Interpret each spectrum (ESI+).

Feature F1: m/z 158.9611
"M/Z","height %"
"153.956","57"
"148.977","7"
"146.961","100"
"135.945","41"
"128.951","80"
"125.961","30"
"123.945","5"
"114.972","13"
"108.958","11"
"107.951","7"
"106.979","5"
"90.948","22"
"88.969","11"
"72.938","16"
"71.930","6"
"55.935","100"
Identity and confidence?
Likely inorganic or metal-containing ion. Elutes at 11.0 min.

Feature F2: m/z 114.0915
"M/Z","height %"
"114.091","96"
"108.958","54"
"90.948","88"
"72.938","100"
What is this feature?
Tentative composition C6H12NO+. Some main peaks are unassigned, so the spectrum may be mixed. Elutes at 11.3 min.

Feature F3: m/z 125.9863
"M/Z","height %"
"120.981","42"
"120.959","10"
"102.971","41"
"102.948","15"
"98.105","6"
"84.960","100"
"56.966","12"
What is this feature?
Likely inorganic or metal-containing ion. Elutes at 10.9 min.

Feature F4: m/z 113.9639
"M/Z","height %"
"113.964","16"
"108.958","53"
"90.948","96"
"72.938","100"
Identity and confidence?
Reads as iron adduct ion (FeC2H4NO+). Elutes at 11.2 min.

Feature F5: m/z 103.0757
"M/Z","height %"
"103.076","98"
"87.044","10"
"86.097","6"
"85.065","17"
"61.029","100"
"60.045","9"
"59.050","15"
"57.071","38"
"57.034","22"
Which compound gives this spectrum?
Likely formula C5H10O2 ([M+H]+, ion C5H11O2+). Elutes at 11.1 min.
Fragment ions: 103.076 precursor | 87.044 C4H7O2+ (loss of CH4) | 85.065 C5H9O+ (loss of H2O) | 61.029 C2H5O2+ (loss of C3H6) | 59.050 C3H7O+ (loss of C2H4O) | 57.071 C4H9+ (loss of CH2O2) | 57.034 C3H5O+ (loss of C2H6O)
Ranked candidates for C5H10O2 [M+H]+: 2,4-dimethyloxetan-2-ol, CC1CC(C)(O)O1: 0.09 | Isopropyl acetate, CC(=O)OC(C)C: 0.03 | none of these: 0.88

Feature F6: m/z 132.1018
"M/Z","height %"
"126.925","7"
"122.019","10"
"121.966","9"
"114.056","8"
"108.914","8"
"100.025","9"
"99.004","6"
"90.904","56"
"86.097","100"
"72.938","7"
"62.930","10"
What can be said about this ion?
Tentatively Leucine, CC(C)CC(N)C(=O)O or a related isomer (C6H13NO2, [M+H]+). Likely class: Carboxylic acids and derivatives. Elutes at 11.0 min.
Fragment ions: 86.097 C5H12N+ (loss of CH2O2)
Ranked candidates for C6H13NO2 [M+H]+: Leucine, CC(C)CC(N)C(=O)O: 0.57 | Isoleucine, CCC(C)C(N)C(=O)O: 0.10 | none of these: 0.33

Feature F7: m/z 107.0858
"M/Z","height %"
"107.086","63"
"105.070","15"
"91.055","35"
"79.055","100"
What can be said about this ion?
Losses from the precursor: C2H4 to 79.055. Low-mass fragments fit 105.070 C8H9+, 91.055 C7H7+, 79.055 C6H7+. Often a marker: 91.055 (benzyl or tropylium); isomers are possible. Elutes at 10.8 min.

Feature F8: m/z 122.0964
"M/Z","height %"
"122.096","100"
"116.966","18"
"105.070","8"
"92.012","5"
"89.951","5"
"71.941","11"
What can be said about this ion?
Tentative composition C8H12N+. This scan alone may not settle the call. Elutes at 11.1 min.

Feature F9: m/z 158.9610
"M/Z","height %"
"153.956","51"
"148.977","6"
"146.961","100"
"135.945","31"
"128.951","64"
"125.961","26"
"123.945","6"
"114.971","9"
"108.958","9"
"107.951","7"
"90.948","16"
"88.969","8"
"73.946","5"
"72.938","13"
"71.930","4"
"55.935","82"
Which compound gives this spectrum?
Likely inorganic or metal-containing ion. Elutes at 11.4 min.

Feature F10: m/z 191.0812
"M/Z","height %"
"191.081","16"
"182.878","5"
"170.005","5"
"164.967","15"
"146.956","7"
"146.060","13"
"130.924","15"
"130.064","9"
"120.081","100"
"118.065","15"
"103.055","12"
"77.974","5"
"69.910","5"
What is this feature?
Tentative composition C10H11N2O2+. This spectrum alone may not be enough to confirm it. Elutes at 11.1 min.
Fragment ions: 191.081 precursor | 146.060 C9H8NO+ (loss of CH3NO) | 130.064 C9H8N+ (loss of CH3NO2) | 120.081 C8H10N+ (loss of C2HNO2) | 118.065 C8H8N+ (loss of C2H3NO2) | 103.055 C8H7+ (loss of C2H4N2O2)
Ranked candidates for C10H10N2O2 [M+H]+: 5-benzylhydantoin, O=C1NC(=O)C(Cc2ccccc2)N1: 0.26 | none of these: 0.74

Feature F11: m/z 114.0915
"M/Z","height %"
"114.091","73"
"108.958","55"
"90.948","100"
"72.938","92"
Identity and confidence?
Tentative composition C6H12NO+. Some main peaks are unassigned, so the spectrum may be mixed. Elutes at 10.9 min.

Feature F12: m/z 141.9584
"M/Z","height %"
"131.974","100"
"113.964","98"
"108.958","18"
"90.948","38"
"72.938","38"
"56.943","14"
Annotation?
Likely inorganic or metal-containing ion. Elutes at 11.3 min.

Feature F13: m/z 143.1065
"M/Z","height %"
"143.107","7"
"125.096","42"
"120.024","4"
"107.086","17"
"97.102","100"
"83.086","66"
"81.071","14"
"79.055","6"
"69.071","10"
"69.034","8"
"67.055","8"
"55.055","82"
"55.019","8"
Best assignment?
[M+H]+ of C8H14O2; best candidate, uncertain: gamma-Octanolactone, CCCCC1CCC(=O)O1. Likely class: Lactones. Elutes at 10.9 min.
Fragment ions: 143.107 precursor | 125.096 C8H13O+ (loss of H2O) | 107.086 C8H11+ (loss of 2 H2O) | 97.102 C7H13+ (loss of CH2O2) | 83.086 C6H11+ (loss of C2H4O2) | 81.071 C6H9+ (loss of C2H6O2) | 79.055 C6H7+ (loss of C2H8O2) | 69.071 C5H9+ (loss of C3H6O2) | 69.034 C4H5O+ (loss of C4H10O) | 67.055 C5H7+ (loss of C3H8O2) | 55.055 C4H7+ (loss of C4H8O2) | 55.019 C3H3O+ (loss of C5H12O)
Ranked candidates for C8H14O2 [M+H]+: gamma-Octanolactone, CCCCC1CCC(=O)O1: 0.50 | CCCC1CCCC(=O)O1: 0.17 | none of these: 0.33

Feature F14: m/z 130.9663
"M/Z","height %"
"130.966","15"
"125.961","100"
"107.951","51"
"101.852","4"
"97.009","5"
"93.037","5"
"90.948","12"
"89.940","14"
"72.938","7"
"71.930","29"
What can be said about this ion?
Likely inorganic or metal-containing ion. Elutes at 11.0 min.

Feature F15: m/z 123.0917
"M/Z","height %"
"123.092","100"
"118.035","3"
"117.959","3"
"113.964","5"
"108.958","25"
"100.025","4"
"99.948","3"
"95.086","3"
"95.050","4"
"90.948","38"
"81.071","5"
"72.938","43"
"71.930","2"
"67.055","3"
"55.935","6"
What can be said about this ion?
Tentative composition C7H11N2+. This spectrum alone may not be enough to confirm it. Some main peaks are unassigned, so the spectrum may be mixed. Elutes at 11.2 min.

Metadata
Instrument: Q Exactive
Sample: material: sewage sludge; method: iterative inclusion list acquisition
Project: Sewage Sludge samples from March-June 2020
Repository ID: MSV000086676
